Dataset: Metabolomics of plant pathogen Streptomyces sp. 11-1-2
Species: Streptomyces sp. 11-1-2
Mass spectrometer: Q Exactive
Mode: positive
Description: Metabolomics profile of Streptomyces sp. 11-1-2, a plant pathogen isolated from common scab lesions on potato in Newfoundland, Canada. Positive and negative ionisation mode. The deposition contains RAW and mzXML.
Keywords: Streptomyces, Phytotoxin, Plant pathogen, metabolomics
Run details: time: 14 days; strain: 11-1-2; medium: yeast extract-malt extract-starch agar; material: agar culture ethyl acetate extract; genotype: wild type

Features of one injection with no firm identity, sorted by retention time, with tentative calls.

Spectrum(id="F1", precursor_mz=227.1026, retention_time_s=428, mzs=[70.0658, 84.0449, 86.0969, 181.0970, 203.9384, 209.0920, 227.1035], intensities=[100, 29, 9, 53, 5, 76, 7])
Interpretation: [M+H]+ of C10H14N2O4; a weak lead is Cyclo(Pro-Glu), O=C(O)CCC1NC(=O)C2CCCN2C1=O or something close to it. Likely class: Carboxylic acids and derivatives. Confidence 0.63.
Possible structures for C10H14N2O4 [M+H]+ (probability): Cyclo(Pro-Glu), O=C(O)CCC1NC(=O)C2CCCN2C1=O (63%) | CC(C(=O)O)N1CC(=O)N2CCCC2C1=O (4%) | not listed (33%)
Peak assignments: 70.0658 = C4H8N+ | 84.0449 = C4H6NO+ | 86.0969 = C5H12N+ | 181.0970 = C9H13N2O2+ | 209.0920 = C10H13N2O3+ | 227.1035 = precursor

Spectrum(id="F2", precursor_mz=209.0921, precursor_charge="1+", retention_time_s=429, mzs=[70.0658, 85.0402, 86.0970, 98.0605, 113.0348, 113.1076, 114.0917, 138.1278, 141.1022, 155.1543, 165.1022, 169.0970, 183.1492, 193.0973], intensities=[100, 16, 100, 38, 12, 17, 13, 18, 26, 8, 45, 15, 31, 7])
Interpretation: Best ion formula, uncertain: C10H13N2O3+. Confidence 0.65.
Possible structures (probability): 1,7-diazatricyclo[7.3.0.03,7]dodecane-2,6,8-trione, O=C1C2CCC(=O)N2C(=O)C2CCCN12 as [M+H]+ (33%) | Cyclo(Pro-Glu), O=C(O)CCC1NC(=O)C2CCCN2C1=O as [M+H-H2O]+ (7%) | not listed (60%)
Peak assignments: 70.0658 = C4H8N+ | 85.0402 = C3H5N2O+ | 98.0605 = C5H8NO+ | 113.0348 = C4H5N2O2+ | 165.1022 = C9H13N2O+

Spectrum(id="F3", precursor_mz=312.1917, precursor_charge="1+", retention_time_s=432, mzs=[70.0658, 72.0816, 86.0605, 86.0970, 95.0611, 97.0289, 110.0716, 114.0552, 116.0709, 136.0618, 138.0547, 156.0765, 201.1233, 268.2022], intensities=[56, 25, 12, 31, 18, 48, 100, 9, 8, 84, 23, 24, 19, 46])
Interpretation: [M+H]+ of C15H25N3O4; a weak lead is Pro-Val-Pro, CC(C)C(NC(=O)C1CCCN1)C(=O)N1CCCC1C(=O)O or something close to it. Likely class: Carboxylic acids and derivatives. A better scan would help confirm this. Confidence 0.59.
Possible structures for C15H25N3O4 [M+H]+ (probability): Pro-Val-Pro, CC(C)C(NC(=O)C1CCCN1)C(=O)N1CCCC1C(=O)O (59%) | Val-pro-pro, CC(C)C(N)C(=O)N1CCCC1C(=O)N1CCCC1C(=O)O (6%) | not listed (35%)
Peak assignments: 70.0658 = C4H8N+ | 72.0816 = C4H10N+ | 86.0605 = C4H8NO+ | 86.0970 = C5H12N+ | 95.0611 = C5H7N2+ | 97.0289 = C5H5O2+ | 110.0716 = C5H8N3+ | 114.0552 = C5H8NO2+ | 116.0709 = C5H10NO2+ | 138.0547 = C7H8NO2+ | 156.0765 = C6H10N3O2+ | 201.1233 = C9H17N2O3+ | 268.2022 = C14H26N3O2+

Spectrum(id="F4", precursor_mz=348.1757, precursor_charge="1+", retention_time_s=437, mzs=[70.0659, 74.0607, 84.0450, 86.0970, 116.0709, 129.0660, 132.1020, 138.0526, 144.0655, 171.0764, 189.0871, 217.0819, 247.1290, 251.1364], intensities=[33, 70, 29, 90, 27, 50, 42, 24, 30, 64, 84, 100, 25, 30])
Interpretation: [M+H]+ of C14H25N3O7; a weak lead is Thr-Asp-Ile, CCC(C)C(NC(=O)C(CC(=O)O)NC(=O)C(N)C(C)O)C(=O)O or something close to it. Likely class: Polypeptides. Confidence 0.52.
Possible structures for C14H25N3O7 [M+H]+ (probability): Thr-Asp-Ile, CCC(C)C(NC(=O)C(CC(=O)O)NC(=O)C(N)C(C)O)C(=O)O (29%) | Thr-Asp-Leu, CC(C)CC(NC(=O)C(CC(=O)O)NC(=O)C(N)C(C)O)C(=O)O (10%) | not listed (61%)
Peak assignments: 70.0659 = C4H8N+ | 74.0607 = C3H8NO+ | 84.0450 = C4H6NO+ | 86.0970 = C5H12N+ | 116.0709 = C5H10NO2+ | 129.0660 = C5H9N2O2+ | 132.1020 = C6H14NO2+ | 144.0655 = C6H10NO3+ | 171.0764 = C7H11N2O3+ | 189.0871 = C7H13N2O4+ | 217.0819 = C8H13N2O5+ | 247.1290 = C10H19N2O5+

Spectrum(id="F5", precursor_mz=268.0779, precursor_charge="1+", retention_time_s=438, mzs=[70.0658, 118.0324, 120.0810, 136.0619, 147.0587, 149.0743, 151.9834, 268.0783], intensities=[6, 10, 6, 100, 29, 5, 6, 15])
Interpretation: Small ions: 136.0619 C5H6N5+. Commonly read as 136.0619 (protonated adenine), though other structures fit.

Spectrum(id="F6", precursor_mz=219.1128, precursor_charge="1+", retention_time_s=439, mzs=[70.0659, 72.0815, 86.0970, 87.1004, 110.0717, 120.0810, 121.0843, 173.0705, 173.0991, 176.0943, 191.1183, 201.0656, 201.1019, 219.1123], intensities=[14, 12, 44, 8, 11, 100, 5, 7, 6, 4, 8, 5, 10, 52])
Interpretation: C12H15N2O2+; most likely C12H14N2O2 as [M+H]+. No structure assigned. Confidence 0.85.
Peak assignments: 70.0659 = C4H8N+ | 72.0815 = C4H10N+ | 120.0810 = C8H10N+ | 173.0705 = C10H9N2O+ | 191.1183 = C11H15N2O+ | 201.1019 = C12H13N2O+ | 219.1123 = precursor

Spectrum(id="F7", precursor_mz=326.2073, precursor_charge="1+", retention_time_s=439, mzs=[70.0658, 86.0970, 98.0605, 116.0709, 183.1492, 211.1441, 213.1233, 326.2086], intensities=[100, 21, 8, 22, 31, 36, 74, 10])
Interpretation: [M+H]+ of C16H27N3O4; a weak lead is Ile-Pro-Pro, CCC(C)C(N)C(=O)N1CCCC1C(=O)N1CCCC1C(=O)O or something close to it. Likely class: Polypeptides. Confidence 0.57.
Possible structures for C16H27N3O4 [M+H]+ (probability): Ile-Pro-Pro, CCC(C)C(N)C(=O)N1CCCC1C(=O)N1CCCC1C(=O)O (57%) | Leu-Pro-Pro, CC(C)CC(N)C(=O)N1CCCC1C(=O)N1CCCC1C(=O)O (13%) | not listed (30%)
Peak assignments: 70.0658 = C4H8N+ | 86.0970 = C5H12N+ | 98.0605 = C5H8NO+ | 116.0709 = C5H10NO2+ | 183.1492 = C10H19N2O+ | 211.1441 = C11H19N2O2+ | 213.1233 = C10H17N2O3+ | 326.2086 = precursor

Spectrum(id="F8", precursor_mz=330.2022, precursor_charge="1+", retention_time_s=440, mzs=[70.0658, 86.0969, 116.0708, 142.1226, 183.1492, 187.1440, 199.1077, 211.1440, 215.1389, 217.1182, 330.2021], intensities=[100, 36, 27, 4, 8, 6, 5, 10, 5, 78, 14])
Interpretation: [M+H]+ of C15H27N3O5; a weak lead is Ile-Pro-Thr, CCC(C)C(N)C(=O)N1CCCC1C(=O)NC(C(=O)O)C(C)O or something close to it. Likely class: Carboxylic acids and derivatives. Confidence 0.61.
Possible structures for C15H27N3O5 [M+H]+ (probability): Ile-Pro-Thr, CCC(C)C(N)C(=O)N1CCCC1C(=O)NC(C(=O)O)C(C)O (61%) | Leu-Pro-Thr, CC(C)CC(N)C(=O)N1CCCC1C(=O)NC(C(=O)O)C(C)O (12%) | not listed (27%)
Peak assignments: 70.0658 = C4H8N+ | 86.0969 = C5H12N+ | 116.0708 = C5H10NO2+ | 142.1226 = C8H16NO+ | 183.1492 = C10H19N2O+ | 187.1440 = C9H19N2O2+ | 199.1077 = C9H15N2O3+ | 211.1440 = C11H19N2O2+ | 215.1389 = C10H19N2O3+ | 217.1182 = C9H17N2O4+ | 330.2021 = precursor

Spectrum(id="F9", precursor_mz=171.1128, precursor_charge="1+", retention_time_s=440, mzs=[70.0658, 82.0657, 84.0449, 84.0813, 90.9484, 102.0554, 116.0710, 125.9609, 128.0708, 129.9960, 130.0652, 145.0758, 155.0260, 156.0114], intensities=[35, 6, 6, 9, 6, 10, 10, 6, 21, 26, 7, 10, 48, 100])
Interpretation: Best ion formula, uncertain: C8H15N2O2+. Much of the strong signal is not assigned to this ion.

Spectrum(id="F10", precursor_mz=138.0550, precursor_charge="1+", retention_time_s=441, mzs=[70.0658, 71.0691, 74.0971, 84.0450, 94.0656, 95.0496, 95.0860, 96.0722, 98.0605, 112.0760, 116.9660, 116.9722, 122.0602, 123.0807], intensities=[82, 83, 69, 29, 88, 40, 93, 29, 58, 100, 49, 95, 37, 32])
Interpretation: Ion formula C7H8NO2+; adduct and structure open. May be an in-source fragment. Much of the strong signal is not assigned to this ion.

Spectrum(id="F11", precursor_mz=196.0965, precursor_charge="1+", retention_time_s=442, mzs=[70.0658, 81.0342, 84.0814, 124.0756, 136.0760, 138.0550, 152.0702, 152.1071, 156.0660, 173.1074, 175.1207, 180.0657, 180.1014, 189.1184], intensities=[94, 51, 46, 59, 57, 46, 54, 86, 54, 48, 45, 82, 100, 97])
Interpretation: Best ion formula, uncertain: C10H14NO3+. Confidence 0.73.
Peak assignments: 70.0658 = C4H8N+ | 81.0342 = C5H5O+ | 84.0814 = C5H10N+ | 124.0756 = C7H10NO+ | 136.0760 = C8H10NO+ | 138.0550 = C7H8NO2+ | 152.0702 = C8H10NO2+ | 152.1071 = C9H14NO+ | 156.0660 = C7H10NO3+ | 180.0657 = C9H10NO3+

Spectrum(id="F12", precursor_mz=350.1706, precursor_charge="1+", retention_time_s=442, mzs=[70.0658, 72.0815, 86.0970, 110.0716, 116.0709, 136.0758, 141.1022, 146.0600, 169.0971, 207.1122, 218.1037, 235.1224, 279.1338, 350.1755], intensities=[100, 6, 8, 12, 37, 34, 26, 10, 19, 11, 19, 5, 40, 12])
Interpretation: Small ions: 169.0971 C8H13N2O2+, 141.1022 C7H13N2O+, 136.0758 C8H10NO+, 116.0709 C5H10NO2+, 110.0716 C5H8N3+. Commonly read as 136.0758 (tyrosine immonium), though other structures fit.

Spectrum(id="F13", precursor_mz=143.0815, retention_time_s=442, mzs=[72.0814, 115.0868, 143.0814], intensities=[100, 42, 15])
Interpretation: C6H11N2O2+; most likely C6H10N2O2 as [M+H]+. No structure assigned. Confidence 0.78.
Peak assignments: 72.0814 = C4H10N+ | 115.0868 = C5H11N2O+ | 143.0814 = precursor

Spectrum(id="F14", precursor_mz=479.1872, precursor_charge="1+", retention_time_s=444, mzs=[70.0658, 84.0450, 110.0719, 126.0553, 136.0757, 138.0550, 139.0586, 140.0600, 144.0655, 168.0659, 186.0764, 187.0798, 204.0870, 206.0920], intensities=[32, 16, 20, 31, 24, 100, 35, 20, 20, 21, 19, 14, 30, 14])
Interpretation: [M+H-H2O]+ of C19H32N2O13; probably (NAG)(NAM)-None, CC(=O)NC1C(OC2C(CO)OC(O)C(NC(C)=O)C2OC(C)C(=O)O)OC(CO)C(O)C1O or a near isomer. Likely class: Organooxygen compounds. Confidence 0.76.
Possible structures (probability): (NAG)(NAM)-None, CC(=O)NC1C(OC2C(CO)OC(O)C(NC(C)=O)C2OC(C)C(=O)O)OC(CO)C(O)C1O as [M+H-H2O]+ (7%) | (NAG)(anNAM)-None, CC(=O)NC1C(OC2C3COC(O3)C(NC(C)=O)C2OC(C)C(=O)O)OC(CO)C(O)C1O as [M+H]+ (4%) | not listed (89%)
Peak assignments: 70.0658 = C4H8N+ | 84.0450 = C4H6NO+ | 126.0553 = C6H8NO2+ | 136.0757 = C8H10NO+ | 138.0550 = C7H8NO2+ | 144.0655 = C6H10NO3+ | 168.0659 = C8H10NO3+ | 186.0764 = C8H12NO4+ | 204.0870 = C8H14NO5+

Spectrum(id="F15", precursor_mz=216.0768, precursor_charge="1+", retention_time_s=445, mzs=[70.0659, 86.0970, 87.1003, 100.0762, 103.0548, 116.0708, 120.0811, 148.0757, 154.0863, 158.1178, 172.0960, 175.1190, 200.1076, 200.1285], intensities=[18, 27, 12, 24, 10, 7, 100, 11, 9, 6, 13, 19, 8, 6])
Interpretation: Ranked ion formulas (unconfirmed): C11H10N3O2+ (38% of fragment height). If C11H10N3O2+: main product ions: 148.0757 C9H10NO+, 120.0811 C8H10N+, 103.0548 C8H7+.

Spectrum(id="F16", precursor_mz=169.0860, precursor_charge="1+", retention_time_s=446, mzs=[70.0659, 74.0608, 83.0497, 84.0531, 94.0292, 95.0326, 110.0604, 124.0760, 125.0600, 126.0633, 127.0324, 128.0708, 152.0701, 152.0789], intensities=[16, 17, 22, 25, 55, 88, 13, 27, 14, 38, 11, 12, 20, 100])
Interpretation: Small ions: 128.0708 C6H10NO2+, 125.0600 C7H9O2+, 124.0760 C7H10NO+, 110.0604 C6H8NO+, 94.0292 C5H4NO+, 83.0497 C5H7O+.

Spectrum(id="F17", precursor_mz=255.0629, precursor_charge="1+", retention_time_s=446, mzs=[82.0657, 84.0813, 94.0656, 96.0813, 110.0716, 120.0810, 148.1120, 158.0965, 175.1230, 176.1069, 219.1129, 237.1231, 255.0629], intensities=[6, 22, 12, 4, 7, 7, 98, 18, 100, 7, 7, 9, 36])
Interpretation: Small ions: 120.0810 C8H10N+, 110.0716 C5H8N3+, 94.0656 C6H8N+, 84.0813 C5H10N+, 82.0657 C5H8N+. Commonly read as 84.0813 (lysine or pipecolate immonium), though other structures fit.

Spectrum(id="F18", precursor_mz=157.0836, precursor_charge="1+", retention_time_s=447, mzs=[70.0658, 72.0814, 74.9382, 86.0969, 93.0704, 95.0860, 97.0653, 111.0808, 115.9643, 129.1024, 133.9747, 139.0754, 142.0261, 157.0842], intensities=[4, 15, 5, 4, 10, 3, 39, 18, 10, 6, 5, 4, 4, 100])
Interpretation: No annotation.

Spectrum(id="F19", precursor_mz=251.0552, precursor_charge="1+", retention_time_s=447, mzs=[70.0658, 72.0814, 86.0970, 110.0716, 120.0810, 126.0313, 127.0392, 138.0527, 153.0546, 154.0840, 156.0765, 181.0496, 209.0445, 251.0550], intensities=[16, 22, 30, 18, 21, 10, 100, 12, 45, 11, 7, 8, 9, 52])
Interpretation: Small ions: 153.0546 C8H9O3+, 127.0392 C6H7O3+, 110.0716 C5H8N3+. Commonly read as 110.0716 (histidine immonium), though other structures fit.

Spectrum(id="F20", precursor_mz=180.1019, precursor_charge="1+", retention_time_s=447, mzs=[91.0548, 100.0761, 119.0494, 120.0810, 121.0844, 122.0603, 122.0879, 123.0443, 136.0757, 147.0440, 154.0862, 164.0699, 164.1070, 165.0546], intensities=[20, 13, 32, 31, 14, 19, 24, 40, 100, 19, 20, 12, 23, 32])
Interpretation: C10H14NO2+; most likely C10H13NO2 as [M+H]+. No structure assigned. Confidence 0.87.
Peak assignments: 91.0548 = C7H7+ | 100.0761 = C5H10NO+ | 119.0494 = C8H7O+ | 120.0810 = C8H10N+ | 122.0603 = C7H8NO+ | 123.0443 = C7H7O2+ | 136.0757 = C8H10NO+ | 154.0862 = C8H12NO2+

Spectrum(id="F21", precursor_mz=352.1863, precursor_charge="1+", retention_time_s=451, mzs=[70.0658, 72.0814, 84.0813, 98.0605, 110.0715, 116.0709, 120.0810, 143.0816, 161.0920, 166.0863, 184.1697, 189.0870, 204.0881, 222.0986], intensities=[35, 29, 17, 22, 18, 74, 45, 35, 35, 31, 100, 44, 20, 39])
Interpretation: C17H26N3O5+; most likely C17H25N3O5 as [M+H]+. No structure assigned. Confidence 0.77.
Peak assignments: 70.0658 = C4H8N+ | 72.0814 = C4H10N+ | 84.0813 = C5H10N+ | 98.0605 = C5H8NO+ | 110.0715 = C5H8N3+ | 116.0709 = C5H10NO2+ | 120.0810 = C8H10N+ | 143.0816 = C6H11N2O2+ | 161.0920 = C6H13N2O3+ | 166.0863 = C9H12NO2+ | 184.1697 = C11H22NO+ | 189.0870 = C7H13N2O4+

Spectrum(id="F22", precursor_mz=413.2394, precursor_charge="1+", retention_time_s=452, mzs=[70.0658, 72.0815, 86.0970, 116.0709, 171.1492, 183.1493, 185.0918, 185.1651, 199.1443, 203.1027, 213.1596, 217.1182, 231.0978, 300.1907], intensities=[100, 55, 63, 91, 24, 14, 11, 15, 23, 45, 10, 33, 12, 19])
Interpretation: C19H33N4O6+; most likely C19H32N4O6 as [M+H]+. No structure assigned. Confidence 0.78.
Peak assignments: 70.0658 = C4H8N+ | 72.0815 = C4H10N+ | 86.0970 = C5H12N+ | 116.0709 = C5H10NO2+ | 171.1492 = C9H19N2O+ | 183.1493 = C10H19N2O+ | 185.0918 = C8H13N2O3+ | 185.1651 = C10H21N2O+ | 199.1443 = C10H19N2O2+ | 203.1027 = C8H15N2O4+ | 213.1596 = C11H21N2O2+ | 217.1182 = C9H17N2O4+ | 231.0978 = C9H15N2O5+

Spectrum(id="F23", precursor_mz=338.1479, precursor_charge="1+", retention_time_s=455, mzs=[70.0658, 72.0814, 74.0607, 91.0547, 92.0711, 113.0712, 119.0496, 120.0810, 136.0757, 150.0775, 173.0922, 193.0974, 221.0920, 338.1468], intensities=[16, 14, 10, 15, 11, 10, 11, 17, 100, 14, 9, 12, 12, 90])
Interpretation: Small ions: 173.0922 C7H13N2O3+, 150.0775 C6H8N5+, 136.0757 C8H10NO+, 120.0810 C8H10N+, 113.0712 C5H9N2O+, 92.0711 C3H10NO2+, 91.0547 C7H7+. Commonly read as 136.0757 (tyrosine immonium), 120.0810 (phenylalanine immonium), though other structures fit.

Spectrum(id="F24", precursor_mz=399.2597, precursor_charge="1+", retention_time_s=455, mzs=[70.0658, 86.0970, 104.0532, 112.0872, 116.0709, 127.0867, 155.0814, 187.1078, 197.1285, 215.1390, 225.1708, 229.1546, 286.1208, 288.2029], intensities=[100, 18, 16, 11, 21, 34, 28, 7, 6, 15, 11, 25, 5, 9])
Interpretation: C19H35N4O5+; most likely C19H34N4O5 as [M+H]+. No structure assigned. Confidence 0.76.
Peak assignments: 70.0658 = C4H8N+ | 86.0970 = C5H12N+ | 112.0872 = C5H10N3+ | 116.0709 = C5H10NO2+ | 127.0867 = C6H11N2O+ | 155.0814 = C7H11N2O2+ | 187.1078 = C8H15N2O3+ | 197.1285 = C10H17N2O2+ | 215.1390 = C10H19N2O3+ | 225.1708 = C11H21N4O+ | 229.1546 = C11H21N2O3+

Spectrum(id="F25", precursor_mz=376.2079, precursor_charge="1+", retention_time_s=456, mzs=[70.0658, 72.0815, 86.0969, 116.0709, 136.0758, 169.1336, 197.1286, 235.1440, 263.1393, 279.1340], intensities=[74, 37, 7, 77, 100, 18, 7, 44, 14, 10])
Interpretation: Best ion formula, uncertain: C16H30N3O7+. Another ion of the same compound would help confirm this. Confidence 0.62.
Peak assignments: 70.0658 = C4H8N+ | 72.0815 = C4H10N+ | 86.0969 = C5H12N+ | 116.0709 = C5H10NO2+ | 136.0758 = C8H10NO+ | 169.1336 = C9H17N2O+ | 197.1286 = C10H17N2O2+ | 235.1440 = C13H19N2O2+ | 263.1393 = C14H19N2O3+ | 279.1340 = C14H19N2O4+

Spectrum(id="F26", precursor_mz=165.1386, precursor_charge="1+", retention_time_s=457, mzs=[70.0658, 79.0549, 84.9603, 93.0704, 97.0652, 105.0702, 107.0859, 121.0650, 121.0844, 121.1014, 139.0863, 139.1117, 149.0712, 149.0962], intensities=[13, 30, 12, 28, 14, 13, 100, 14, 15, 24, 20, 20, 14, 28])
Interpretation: C10H17N2+; most likely C10H16N2 as [M+H]+. No structure assigned. Confidence 0.82.
Peak assignments: 70.0658 = C4H8N+ | 79.0549 = C6H7+ | 93.0704 = C7H9+ | 105.0702 = C8H9+ | 107.0859 = C8H11+ | 121.1014 = C9H13+

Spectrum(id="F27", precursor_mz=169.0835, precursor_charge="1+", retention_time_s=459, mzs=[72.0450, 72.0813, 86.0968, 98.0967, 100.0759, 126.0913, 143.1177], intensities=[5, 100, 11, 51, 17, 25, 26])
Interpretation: Small ions: 100.0759 C5H10NO+.

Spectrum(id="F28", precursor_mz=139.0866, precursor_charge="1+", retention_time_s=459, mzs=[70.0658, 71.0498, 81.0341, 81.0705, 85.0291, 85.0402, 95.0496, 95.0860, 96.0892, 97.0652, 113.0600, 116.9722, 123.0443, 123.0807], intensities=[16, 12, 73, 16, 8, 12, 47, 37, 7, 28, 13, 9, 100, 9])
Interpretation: Ion formula C7H11N2O+; adduct and structure open. Confidence 0.96.
Peak assignments: 70.0658 = C4H8N+ | 71.0498 = C4H7O+ | 81.0341 = C5H5O+ | 81.0705 = C6H9+ | 85.0402 = C3H5N2O+ | 95.0496 = C6H7O+ | 97.0652 = C6H9O+

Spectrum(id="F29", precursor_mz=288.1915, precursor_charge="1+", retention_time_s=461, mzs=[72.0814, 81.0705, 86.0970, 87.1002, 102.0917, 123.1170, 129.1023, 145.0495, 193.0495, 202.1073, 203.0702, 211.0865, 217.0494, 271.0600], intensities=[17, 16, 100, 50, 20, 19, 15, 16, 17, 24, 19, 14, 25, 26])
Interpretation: Best ion formula, uncertain: C13H26N3O4+. This spectrum alone may not be enough to confirm it. Confidence 0.55.
Peak assignments: 72.0814 = C4H10N+ | 81.0705 = C6H9+ | 86.0970 = C5H12N+ | 102.0917 = C5H12NO+ | 123.1170 = C9H15+ | 129.1023 = C6H13N2O+ | 145.0495 = C6H9O4+ | 202.1073 = C9H16NO4+
